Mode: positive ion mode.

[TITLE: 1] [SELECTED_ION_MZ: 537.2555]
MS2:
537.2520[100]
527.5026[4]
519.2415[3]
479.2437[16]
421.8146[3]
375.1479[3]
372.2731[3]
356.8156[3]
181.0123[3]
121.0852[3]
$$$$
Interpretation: Precursor loses H2O to 519.2415. Fragments with one fitting formula: 121.0852 C5H13O3+. No confident formula. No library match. RT = 3.0 min

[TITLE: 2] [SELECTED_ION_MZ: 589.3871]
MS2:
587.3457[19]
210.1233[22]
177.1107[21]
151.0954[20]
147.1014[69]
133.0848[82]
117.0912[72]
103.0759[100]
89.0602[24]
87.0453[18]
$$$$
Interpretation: Fragments with one fitting formula: 89.0602 C4H9O2+, 87.0453 C4H7O2+. No confident formula. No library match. RT = 4.5 min

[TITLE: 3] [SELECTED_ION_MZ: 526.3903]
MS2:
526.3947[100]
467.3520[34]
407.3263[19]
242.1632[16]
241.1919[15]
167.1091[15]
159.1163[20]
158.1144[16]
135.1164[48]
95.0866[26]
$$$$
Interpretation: Fragments with one fitting formula: 95.0866 C7H11+. No confident formula. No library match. RT = 7.9 min

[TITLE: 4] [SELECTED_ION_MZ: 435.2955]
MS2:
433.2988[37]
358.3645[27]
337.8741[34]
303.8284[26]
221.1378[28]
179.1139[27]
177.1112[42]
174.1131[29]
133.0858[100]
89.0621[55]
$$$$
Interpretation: Best ion formula, uncertain: C22H43O8+. Some main peaks are unassigned, so the spectrum may be mixed. RT = 6.5 min

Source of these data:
Species: Homo sapiens
Acquired on: maXis
Preparation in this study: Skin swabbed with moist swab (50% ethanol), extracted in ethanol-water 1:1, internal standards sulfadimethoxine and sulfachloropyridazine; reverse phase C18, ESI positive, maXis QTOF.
Clinical group: healthy
Extract: ethanol-water 1:1
Method: C18 reverse phase, ESI positive, maXis
Material: facial skin swab
Project: Shiseido skin samples
MassIVE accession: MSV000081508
